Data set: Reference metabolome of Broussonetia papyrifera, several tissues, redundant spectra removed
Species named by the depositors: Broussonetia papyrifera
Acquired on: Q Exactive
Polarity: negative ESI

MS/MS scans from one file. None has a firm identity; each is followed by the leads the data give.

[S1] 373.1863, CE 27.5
msms = [(59.0138,100.0,"C2H3O2-"),(71.0138,9.1,"C3H3O2-"),(93.0345,26.5,"C6H5O-"),(111.0452,4.6,"C6H7O2-"),(155.1077,13.3,"C9H15O2-"),(173.0453,49.6,"C7H9O5-"),(199.0974,7.8,"C10H15O4-")]
Best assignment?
C18H29O8-; most likely C18H30O8 as [M-H]-. No structure assigned. (p = 0.79)

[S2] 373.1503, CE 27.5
msms = [(55.0187,3.8,"C3H3O-"),(59.0138,34.5,"C2H3O2-"),(71.0138,26.3,"C3H3O2-"),(73.0295,8.4,"C3H5O2-"),(83.0138,7.3,"C4H3O2-"),(85.0294,14.1,"C4H5O2-"),(89.0244,8.6,"C3H5O3-"),(99.0086,3.3,"C4H3O3-"),(101.0244,26.1,"C4H5O3-"),(102.0561,17.3),(113.0243,10.5,"C5H5O3-"),(116.0717,4.8),(128.0353,15.8),(144.1027,3.2),(145.0618,10.2),(146.0459,49.9),(173.0455,6.6,"C7H9O5-"),(181.0506,17.4,"C9H9O4-"),(196.0739,20.4,"C10H12O4-•"),(211.0974,38.0,"C11H15O4-"),(358.1273,4.5),(373.1504,100.0,"C17H25O9- (precursor)")]
Identity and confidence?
C17H25O9-; most likely C17H26O9 as [M-H]-. No structure assigned. (p = 0.96).
Possible structures for C17H26O9 [M-H]- (probability): COc1cc(CCCOC2OC(CO)C(O)C(O)C2O)cc(OC)c1O (in silico): 6%; COc1cc(CCCOC2OC(CO)C(O)C(O)C2O)cc(O)c1OC (in silico): 4%; not listed: 90%

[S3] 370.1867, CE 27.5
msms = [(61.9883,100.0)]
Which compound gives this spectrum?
Formula candidates: C18H28NO7- (score 0.79, explains 93%). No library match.

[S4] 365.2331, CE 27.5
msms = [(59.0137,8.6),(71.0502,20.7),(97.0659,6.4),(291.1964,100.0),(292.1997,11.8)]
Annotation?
Ion formula C21H33O5-; adduct and structure open.

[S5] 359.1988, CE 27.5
msms = [(59.0137,100.0,"C2H3O2-"),(64.9443,16.3),(71.0138,18.3,"C3H3O2-"),(89.0245,25.9,"C3H5O3-"),(101.0244,18.8,"C4H5O3-"),(103.1197,20.0),(119.0509,26.9,"C8H7O-"),(261.2164,18.3),(299.1118,28.0)]
What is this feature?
C19H32ClO4-; most likely C19H32O4 as [M+Cl]-. No structure assigned. (p = 0.75)

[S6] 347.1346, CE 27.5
msms = [(83.0502,8.1,"C5H7O-"),(111.0816,63.7,"C7H11O-"),(173.0459,13.0,"C7H9O5-"),(173.0817,100.0,"C8H13O4-"),(174.0855,4.8),(347.1340,26.4,"C15H23O9- (precursor)")]
What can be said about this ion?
Ion formula probably C15H23O9-. (p = 0.51)

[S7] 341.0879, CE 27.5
msms = [(59.0138,11.0,"C2H3O2-"),(71.0138,7.5,"C3H3O2-"),(89.0244,8.0,"C3H5O3-"),(135.0453,100.0,"C8H7O2-"),(136.0485,4.8),(179.0350,67.7,"C9H7O4-")]
Annotation?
Likely Caffeic acid 3-glucoside, O=C(O)C=Cc1ccc(O)c(OC2OC(CO)C(O)C(O)C2O)c1 or a close isomer (C15H18O9, [M-H]-). Class: Organooxygen compounds. (p = 0.87).
Possible structures for C15H18O9 [M-H]- (probability): Glucocaffeic acid, O=C(O)C=Cc1ccc(OC2OC(CO)C(O)C(O)C2O)c(O)c1: 10%; Caffeic acid hexoside, O=C(C=Cc1ccc(O)c(O)c1)OC1OC(CO)C(O)C(O)C1O: 10%; Caffeic acid 3-glucoside, O=C(O)C=Cc1ccc(O)c(OC2OC(CO)C(O)C(O)C2O)c1: 6%; not listed: 74%

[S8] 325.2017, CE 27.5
msms = [(71.0138,7.9,"C3H3O2-"),(83.0502,4.5,"C5H7O-"),(84.0216,4.0),(97.0657,4.6,"C6H9O-"),(99.0815,4.8,"C6H11O-"),(125.0972,6.0,"C8H13O-"),(127.0764,17.6,"C7H11O2-"),(139.0766,6.2,"C8H11O2-"),(153.0921,11.2,"C9H13O2-"),(155.1078,5.0,"C9H15O2-"),(171.1026,18.9,"C9H15O3-"),(185.1181,17.9,"C10H17O3-"),(197.1183,15.4,"C11H17O3-"),(209.1181,73.9,"C12H17O3-"),(210.1212,4.8),(238.1209,6.5),(245.1897,4.0),(289.1805,13.1),(307.1912,100.0),(308.1949,10.5),(325.2015,54.5,"C18H29O5- (precursor)")]
Which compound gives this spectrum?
C18H29O5-; most likely C18H30O5 as [M-H]-. No structure assigned. (p = 0.99)

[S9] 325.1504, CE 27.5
msms = [(59.0138,77.1,"C2H3O2-"),(119.0503,100.0,"C8H7O-"),(120.0538,4.6),(134.0473,46.3),(163.0402,83.2,"C9H7O3-"),(164.0436,4.5),(265.1292,9.3,"C11H21O7- loss of C2H4O2")]
Which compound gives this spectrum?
C13H25O9-; most likely C11H22O7 as [M+CH3COO]-. No structure assigned. (p = 0.86)

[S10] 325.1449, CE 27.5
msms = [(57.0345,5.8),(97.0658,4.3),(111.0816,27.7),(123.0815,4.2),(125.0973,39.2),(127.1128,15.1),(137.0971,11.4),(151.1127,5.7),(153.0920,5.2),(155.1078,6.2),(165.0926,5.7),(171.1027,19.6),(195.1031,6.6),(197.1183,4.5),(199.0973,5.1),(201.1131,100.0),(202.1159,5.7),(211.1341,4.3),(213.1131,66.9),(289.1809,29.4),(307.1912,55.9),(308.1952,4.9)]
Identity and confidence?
Ion formula probably C20H21O4-.

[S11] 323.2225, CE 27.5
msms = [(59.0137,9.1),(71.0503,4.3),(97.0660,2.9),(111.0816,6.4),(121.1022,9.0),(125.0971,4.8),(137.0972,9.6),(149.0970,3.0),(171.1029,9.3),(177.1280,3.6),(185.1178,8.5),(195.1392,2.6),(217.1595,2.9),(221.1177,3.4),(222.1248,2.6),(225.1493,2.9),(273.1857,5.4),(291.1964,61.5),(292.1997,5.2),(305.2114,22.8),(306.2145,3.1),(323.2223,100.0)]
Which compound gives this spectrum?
C19H31O4-; most likely C19H32O4 as [M-H]-. No structure assigned.

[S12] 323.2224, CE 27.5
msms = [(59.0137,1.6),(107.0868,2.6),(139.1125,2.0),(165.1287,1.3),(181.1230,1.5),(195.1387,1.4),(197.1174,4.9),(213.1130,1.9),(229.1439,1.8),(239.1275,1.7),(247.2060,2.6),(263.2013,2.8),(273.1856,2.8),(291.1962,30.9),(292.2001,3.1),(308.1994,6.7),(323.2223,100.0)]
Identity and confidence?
C19H31O4-; most likely C19H32O4 as [M-H]-. No structure assigned.

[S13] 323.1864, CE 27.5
msms = [(57.0344,10.3,"C3H5O-"),(59.0139,34.9,"C2H3O2-"),(83.0502,10.2,"C5H7O-"),(85.0295,39.8,"C4H5O2-"),(97.0660,8.4,"C6H9O-"),(107.0502,9.6,"C7H7O-"),(109.0660,35.7,"C7H9O-"),(125.0610,13.2,"C7H9O2-"),(135.0819,15.5,"C9H11O-"),(189.1282,8.6,"C13H17O-"),(195.1390,17.7,"C12H19O2-"),(203.1442,25.2,"C14H19O-"),(209.1186,32.9,"C12H17O3-"),(223.1336,9.8),(243.1754,29.8,"C17H23O- loss of CH4O4"),(247.1342,49.3,"C15H19O3- loss of C3H8O2"),(250.1207,9.8),(261.1854,9.6),(265.1448,38.6,"C15H21O4- loss of C3H6O"),(287.1658,39.4,"C18H23O3- loss of 2 H2O"),(305.1754,100.0),(306.1795,11.5)]
What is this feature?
C18H27O5-; most likely C18H28O5 as [M-H]-. No structure assigned. (p = 0.99).
Possible structures for C18H28O5 [M-H]- (probability): CCC(O)C=CC1C(O)CC(=O)C1CC=CCCCCC(=O)O: 13%; not listed: 87%

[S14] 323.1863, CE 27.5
msms = [(57.0344,12.9,"C3H5O-"),(59.0136,16.4,"C2H3O2-"),(71.0501,18.8,"C4H7O-"),(81.0345,13.9,"C5H5O-"),(83.0139,20.5,"C4H3O2-"),(83.0502,18.6,"C5H7O-"),(95.0503,52.0,"C6H7O-"),(97.0658,21.9,"C6H9O-"),(109.0659,13.6,"C7H9O-"),(113.0608,27.0,"C6H9O2-"),(123.0815,18.5,"C8H11O-"),(125.0973,35.8,"C8H13O-"),(135.0815,17.8,"C9H11O-"),(163.1128,12.4,"C11H15O-"),(171.1026,27.2,"C9H15O3-"),(185.1181,27.6,"C10H17O3-"),(203.1435,14.1),(209.1182,100.0,"C12H17O3-"),(265.1442,31.2),(287.1649,23.2),(305.1761,43.8,"C18H25O4- loss of H2O"),(323.1861,82.8,"C18H27O5- (precursor)")]
Identity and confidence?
Tentatively the lipid FA 18:4;O3 (C18H28O5, [M-H]-). (p = 0.50)

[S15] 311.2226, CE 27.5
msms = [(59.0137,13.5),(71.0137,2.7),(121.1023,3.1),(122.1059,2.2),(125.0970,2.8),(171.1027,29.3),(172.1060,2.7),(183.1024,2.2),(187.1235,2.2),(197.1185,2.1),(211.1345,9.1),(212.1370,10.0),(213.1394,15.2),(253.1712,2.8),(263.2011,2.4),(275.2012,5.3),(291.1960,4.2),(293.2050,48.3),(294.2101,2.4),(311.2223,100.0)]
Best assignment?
Ion formula C18H31O4-; adduct and structure open.

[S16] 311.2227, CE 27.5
msms = [(57.0342,0.7,"C3H5O-"),(59.0137,3.4,"C2H3O2-"),(81.0346,0.6,"C5H5O-"),(97.0658,1.1,"C6H9O-"),(125.0607,0.7,"C7H9O2-"),(125.0974,4.2,"C8H13O-"),(139.1128,1.3,"C9H15O-"),(141.0923,2.6,"C8H13O2-"),(141.1283,1.5,"C9H17O-"),(153.0919,1.2,"C9H13O2-"),(155.1444,2.6,"C10H19O-"),(157.1232,1.0,"C9H17O2-"),(171.1024,1.5,"C9H15O3-"),(200.1052,3.0),(249.2213,2.2),(265.2166,1.2),(267.2317,1.1),(275.2005,1.5),(292.9923,0.7),(293.2116,8.3),(294.2168,0.8),(311.2225,100.0,"C18H31O4- (precursor)")]
What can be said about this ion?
Ion formula C18H31O4-; adduct and structure open. Class: Fatty Acyls. (p = 1.00)

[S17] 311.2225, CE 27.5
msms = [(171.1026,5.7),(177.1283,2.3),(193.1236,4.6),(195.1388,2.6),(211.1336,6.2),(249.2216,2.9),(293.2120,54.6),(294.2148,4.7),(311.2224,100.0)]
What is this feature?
Ion formula C18H31O4-; adduct and structure open.

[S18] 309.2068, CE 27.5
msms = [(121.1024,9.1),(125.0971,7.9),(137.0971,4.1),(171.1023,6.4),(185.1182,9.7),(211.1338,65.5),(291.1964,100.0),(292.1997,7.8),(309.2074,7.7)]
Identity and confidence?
Ion formula C18H29O4-; adduct and structure open.

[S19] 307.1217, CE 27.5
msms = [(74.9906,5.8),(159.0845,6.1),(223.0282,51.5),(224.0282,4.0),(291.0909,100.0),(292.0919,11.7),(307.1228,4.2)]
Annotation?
Formula candidates: C13H23O6S- (score 0.65, explains 61%); C16H20ClN2O2- (score 0.35, explains 50%). The first would be C13H24O6S as [M-H]-. If C13H23O6S-: peaks explained: 291.0909 C12H19O6S-, 223.0282 C7H11O6S-, 159.0845 C8H15OS-, 74.9906 C2H3OS-. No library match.

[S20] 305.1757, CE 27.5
msms = [(59.0137,4.2,"C2H3O2-"),(71.0502,8.9,"C4H7O-"),(79.0553,12.4,"C6H7-"),(97.0660,14.3,"C6H9O-"),(106.0424,11.3,"C7H6O-•"),(119.0500,4.0,"C8H7O-"),(120.0581,7.2),(121.0660,5.6,"C8H9O-"),(123.0817,7.8,"C8H11O-"),(125.0973,23.0,"C8H13O-"),(135.0816,100.0,"C9H11O-"),(205.1593,5.5),(249.1495,48.7,"C15H21O3- loss of C3H4O"),(287.1649,16.4),(305.1756,95.1,"C18H25O4- (precursor)")]
What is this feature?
Tentatively the lipid FA 18:5;O2 (C18H26O4, [M-H]-). (p = 0.51)

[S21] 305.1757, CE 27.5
msms = [(59.0138,5.4,"C2H3O2-"),(97.0658,2.6,"C6H9O-"),(121.0296,6.5,"C7H5O2-"),(125.0971,13.7,"C8H13O-"),(133.0663,2.3,"C9H9O-"),(141.0168,1.8),(158.0732,2.8),(159.0813,2.0,"C11H11O-"),(171.1026,29.4,"C9H15O3-"),(243.1751,2.8),(261.1849,2.3),(275.1647,3.5),(277.1797,5.0),(287.1649,41.3),(288.1688,3.8),(305.1755,100.0,"C18H25O4- (precursor)")]
What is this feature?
C18H25O4-; most likely C18H26O4 as [M-H]-. No structure assigned. (p = 0.99)

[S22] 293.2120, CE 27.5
msms = [(57.0343,4.1,"C3H5O-"),(59.0136,2.7,"C2H3O2-"),(113.0973,14.1,"C7H13O-"),(121.1024,13.2,"C9H13-"),(167.1077,1.7,"C10H15O2-"),(171.1025,30.4,"C9H15O3-"),(185.1184,2.5,"C10H17O3-"),(195.1389,2.2,"C12H19O2- loss of C6H10O"),(275.2011,41.0),(276.2058,2.3),(293.2119,100.0,"C18H29O3- (precursor)")]
What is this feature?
Ion formula C18H29O3-; adduct and structure open. Class: Fatty Acyls. (p = 1.00)
